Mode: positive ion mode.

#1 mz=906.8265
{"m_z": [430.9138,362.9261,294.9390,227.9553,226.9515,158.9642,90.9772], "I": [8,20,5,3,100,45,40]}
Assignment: Likely salt cluster ion: C13H9O22F6Na12+. This scan alone may not settle the call. (p = 0.70). Retention 834 s.

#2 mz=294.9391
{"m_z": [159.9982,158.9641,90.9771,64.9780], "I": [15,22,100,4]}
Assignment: Reads as inorganic or metal-containing ion. (p = 0.80). Retention 834 s.

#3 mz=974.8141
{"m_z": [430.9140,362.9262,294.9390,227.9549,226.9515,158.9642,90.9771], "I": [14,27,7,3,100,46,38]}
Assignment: Likely salt cluster ion: C14H10O24F6Na13+. (p = 0.88). Retention 834 s.

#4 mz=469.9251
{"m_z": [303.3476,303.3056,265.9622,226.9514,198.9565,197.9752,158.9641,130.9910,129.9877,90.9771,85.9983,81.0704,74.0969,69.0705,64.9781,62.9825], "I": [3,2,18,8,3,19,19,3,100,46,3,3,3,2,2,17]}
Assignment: Reads as inorganic or metal-containing ion. (p = 0.80). Retention 835 s.

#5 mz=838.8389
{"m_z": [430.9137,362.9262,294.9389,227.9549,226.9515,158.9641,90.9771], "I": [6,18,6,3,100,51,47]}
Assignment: Likely salt cluster ion: C12H8O20F6Na11+. This scan alone may not settle the call. (p = 0.88). Retention 835 s.

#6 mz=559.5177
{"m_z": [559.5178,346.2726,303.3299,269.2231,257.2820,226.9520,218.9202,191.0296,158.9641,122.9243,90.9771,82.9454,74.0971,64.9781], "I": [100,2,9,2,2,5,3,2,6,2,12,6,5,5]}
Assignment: Reads as inorganic or metal-containing ion. (p = 0.80). Retention 835 s.

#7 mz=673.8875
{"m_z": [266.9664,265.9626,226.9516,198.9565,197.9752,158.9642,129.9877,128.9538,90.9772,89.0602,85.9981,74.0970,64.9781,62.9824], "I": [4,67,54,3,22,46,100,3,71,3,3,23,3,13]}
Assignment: Reads as inorganic or metal-containing ion. (p = 0.80). Retention 836 s.

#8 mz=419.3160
{"m_z": [219.9186,219.8981,150.0266,149.0234,86.1050,85.1018,72.0893,71.0862,57.0706], "I": [3,3,7,88,3,56,4,100,49], "assignment": ["","","","C8H5O3+","","C6H13+","","C5H11+","C4H9+"]}
Assignment: Ion C26H43O4+, likely [M+H]+ of C26H42O4; structure open. Likely class: Benzene and substituted derivatives. (p = 0.99). Retention 841 s.
Ranked candidates for C26H42O4 [M+H]+: 30% Diisononyl phthalate, CC(C)CCCCCCOC(=O)c1ccccc1C(=O)OCCCCCCC(C)C; 5% Bis(3,5,5-trimethylhexyl) phthalate, CC(CCOC(=O)c1ccccc1C(=O)OCCC(C)CC(C)(C)C)CC(C)(C)C; 3% bis(2,4-dimethylheptyl) benzene-1,2-dicarboxylate, CCCC(C)CC(C)COC(=O)c1ccccc1C(=O)OCC(C)CC(C)CCC; 62% none of these

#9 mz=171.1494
{"m_z": [171.1493,147.9690,146.9614,145.0759,139.0503,128.9509,113.1075,111.0921,93.0580,92.0500,89.0715,83.0861,74.0606,72.0814,72.0450,70.0657,59.0611,55.0550], "I": [79,7,6,5,4,10,4,10,7,10,100,24,8,5,82,4,4,11], "assignment": ["precursor","","","","","","","C6H11N2+","","C6H6N+","C3H9N2O+","C6H11+","C3H8NO+","C4H10N+","C3H6NO+","C4H8N+","","C4H7+"]}
Assignment: Ion C9H19N2O+, likely [M+H]+ of C9H18N2O; structure open. (p = 0.87). Retention 842 s.
Ranked candidates for C9H18N2O [M+H]+: 15% 3-Cyclohexyl-1,1-dimethylurea, CN(C)C(=O)NC1CCCCC1; 85% none of these

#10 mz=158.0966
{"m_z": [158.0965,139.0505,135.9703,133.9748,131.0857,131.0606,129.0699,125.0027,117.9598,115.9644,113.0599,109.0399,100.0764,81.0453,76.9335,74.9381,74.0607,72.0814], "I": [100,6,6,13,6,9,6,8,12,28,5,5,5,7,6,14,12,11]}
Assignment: Tentative composition C11H12N+. This scan alone may not settle the call. Retention 842 s.

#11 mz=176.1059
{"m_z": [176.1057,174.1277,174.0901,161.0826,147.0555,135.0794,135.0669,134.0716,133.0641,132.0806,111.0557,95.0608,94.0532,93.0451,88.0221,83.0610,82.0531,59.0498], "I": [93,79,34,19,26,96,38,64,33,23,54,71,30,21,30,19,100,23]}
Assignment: Low-mass fragments fit 161.0826 C8H9N4+, 135.0669 C6H7N4+, 134.0716 C7H8N3+, 132.0806 C9H10N+. Retention 842 s.

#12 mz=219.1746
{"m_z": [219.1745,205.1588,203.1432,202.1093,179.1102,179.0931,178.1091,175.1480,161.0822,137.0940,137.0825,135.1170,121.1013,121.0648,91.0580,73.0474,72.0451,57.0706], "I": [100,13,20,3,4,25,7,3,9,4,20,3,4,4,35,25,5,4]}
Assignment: The ion is C15H23O+. This scan alone may not settle the call. Retention 843 s.

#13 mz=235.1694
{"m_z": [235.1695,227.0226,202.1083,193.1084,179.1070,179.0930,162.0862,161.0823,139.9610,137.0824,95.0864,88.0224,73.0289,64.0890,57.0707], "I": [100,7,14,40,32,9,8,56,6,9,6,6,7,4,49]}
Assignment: The ion is C15H23O2+. This scan alone may not settle the call. Retention 843 s.

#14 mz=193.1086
{"m_z": [193.1080,179.0928,169.0532,169.0359,162.0862,161.0823,151.0979,149.0824,137.0824,134.0717,121.0640,120.0557,119.0607,109.0766,95.0609,93.0453,69.0453,68.0502], "I": [13,9,3,2,8,100,3,3,3,3,4,11,3,2,3,4,2,4], "assignment": ["precursor","C8H11N4O+","","","","C8H9N4+","","","","","","C6H6N3+","","","","","","C4H6N+"]}
Assignment: Ion C9H13N4O+, likely [M+H]+ of C9H12N4O; structure open. (p = 0.88). Retention 844 s.

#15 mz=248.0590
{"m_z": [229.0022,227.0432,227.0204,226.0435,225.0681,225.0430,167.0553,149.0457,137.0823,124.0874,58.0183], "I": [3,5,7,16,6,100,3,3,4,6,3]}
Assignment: Reads as siloxane background ion. (p = 0.95). Retention 845 s.

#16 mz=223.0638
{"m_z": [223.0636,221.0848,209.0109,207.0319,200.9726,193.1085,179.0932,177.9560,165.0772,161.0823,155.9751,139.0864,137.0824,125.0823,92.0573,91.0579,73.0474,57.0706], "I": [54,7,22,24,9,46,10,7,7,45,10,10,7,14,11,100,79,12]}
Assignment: Reads as metal adduct ion. This scan alone may not settle the call. (p = 0.82). Retention 845 s.

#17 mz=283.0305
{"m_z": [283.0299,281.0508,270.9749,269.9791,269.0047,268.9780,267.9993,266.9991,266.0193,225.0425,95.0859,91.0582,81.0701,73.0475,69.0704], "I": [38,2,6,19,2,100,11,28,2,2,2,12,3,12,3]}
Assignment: Reads as inorganic or metal-containing ion. This scan alone may not settle the call. (p = 0.78). Retention 846 s.

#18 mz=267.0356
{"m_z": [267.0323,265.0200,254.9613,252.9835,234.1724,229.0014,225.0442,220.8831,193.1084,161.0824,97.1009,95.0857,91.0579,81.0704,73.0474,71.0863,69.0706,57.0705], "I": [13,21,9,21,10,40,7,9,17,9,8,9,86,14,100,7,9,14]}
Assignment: Reads as metal adduct ion. This scan alone may not settle the call. (p = 0.95). Retention 847 s.

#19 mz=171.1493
{"m_z": [171.1492,149.9702,147.9691,116.9725,113.1075,111.0919,93.0580,92.0500,91.0579,89.0715,84.0814,83.0861,73.0476,72.0814,72.0450,70.0657,59.0610,55.0549], "I": [81,9,9,6,4,15,8,10,13,100,6,23,13,8,87,6,4,11], "assignment": ["precursor","","","","C6H13N2+","C6H11N2+","","C6H6N+","","C3H9N2O+","C5H10N+","C6H11+","","C4H10N+","C3H6NO+","C4H8N+","C2H7N2+","C4H7+"]}
Assignment: Ion C9H19N2O+, likely [M+H]+ of C9H18N2O; structure open. (p = 0.86). Retention 847 s.
Ranked candidates for C9H18N2O [M+H]+: 14% 3-Cyclohexyl-1,1-dimethylurea, CN(C)C(=O)NC1CCCCC1; 86% none of these

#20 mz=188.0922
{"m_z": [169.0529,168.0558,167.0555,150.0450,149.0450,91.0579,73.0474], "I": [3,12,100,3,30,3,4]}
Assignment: Reads as siloxane background ion. (p = 0.95). Retention 848 s.

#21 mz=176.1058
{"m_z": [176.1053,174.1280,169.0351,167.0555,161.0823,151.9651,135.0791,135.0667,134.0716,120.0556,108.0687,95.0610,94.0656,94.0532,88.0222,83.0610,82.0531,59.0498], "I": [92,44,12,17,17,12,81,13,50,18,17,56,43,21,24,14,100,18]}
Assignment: Low-mass fragments fit 161.0823 C8H9N4+, 135.0667 C6H7N4+, 134.0716 C7H8N3+, 120.0556 C6H6N3+, 94.0656 C6H8N+. Retention 848 s.

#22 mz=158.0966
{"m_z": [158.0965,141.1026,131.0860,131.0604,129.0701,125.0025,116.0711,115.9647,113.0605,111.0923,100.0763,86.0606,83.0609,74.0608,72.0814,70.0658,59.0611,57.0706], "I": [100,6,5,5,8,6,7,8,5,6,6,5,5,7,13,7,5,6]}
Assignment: Tentative composition C11H12N+. Retention 848 s.

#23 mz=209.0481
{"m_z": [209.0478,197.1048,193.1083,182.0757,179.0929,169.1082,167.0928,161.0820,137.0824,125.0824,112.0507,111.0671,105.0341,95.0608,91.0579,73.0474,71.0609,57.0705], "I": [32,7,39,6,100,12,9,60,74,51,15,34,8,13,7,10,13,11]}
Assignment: Reads as siloxane background ion. This scan alone may not settle the call. (p = 0.93). Retention 848 s.

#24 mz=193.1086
{"m_z": [193.1079,179.0929,167.0553,162.0867,161.0823,151.0980,149.0452,134.0714,121.0633,120.0558,112.0762,111.0555,110.0971,109.0763,95.0612,93.0453,71.0497,68.0502], "I": [11,10,3,8,100,4,2,3,3,9,4,2,6,2,2,4,2,4], "assignment": ["precursor","C8H11N4O+","","","C8H9N4+","","","","","C6H6N3+","","","C7H12N+","","","C5H5N2+","","C4H6N+"]}
Assignment: Ion C9H13N4O+, likely [M+H]+ of C9H12N4O; structure open. (p = 0.75). Retention 850 s.

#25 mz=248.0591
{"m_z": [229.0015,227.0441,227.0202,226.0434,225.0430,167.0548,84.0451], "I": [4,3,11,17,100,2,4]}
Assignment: Reads as siloxane background ion. (p = 0.95). Retention 850 s.

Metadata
Mass spectrometer: Q Exactive HF
Preparation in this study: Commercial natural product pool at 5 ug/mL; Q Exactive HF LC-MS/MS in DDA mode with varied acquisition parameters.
Method: DDA, isolation window setting 4
Material: commercial natural products pool
Dose: 5 ug/mL
Project: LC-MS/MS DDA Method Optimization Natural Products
